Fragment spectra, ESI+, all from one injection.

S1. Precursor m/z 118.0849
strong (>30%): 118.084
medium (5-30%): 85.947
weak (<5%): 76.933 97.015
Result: Likely inorganic or metal-containing ion. This scan alone may not settle the call. Estimated probability 0.72. tR 10.6 min.

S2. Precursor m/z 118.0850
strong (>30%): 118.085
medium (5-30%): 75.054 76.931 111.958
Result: Likely inorganic or metal-containing ion. This scan alone may not settle the call. Estimated probability 0.72. tR 10.7 min.

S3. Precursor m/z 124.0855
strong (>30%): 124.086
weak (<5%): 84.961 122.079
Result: Likely inorganic or metal-containing ion. This scan alone may not settle the call. Estimated probability 0.76. tR 10.3 min.

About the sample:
Sample origin: Citrus sinensis
Instrument: maXis 4G
Preparation in this study: Plant tissue extracted with ethanol; LC-MS on a Bruker maXis 4G QTOF, samples run in plates.
Sample: genotype: rootstock: Sour Orange; hlb disease rating: 3; strain: Parson Brown; health: Sick; material: Leaf
Project: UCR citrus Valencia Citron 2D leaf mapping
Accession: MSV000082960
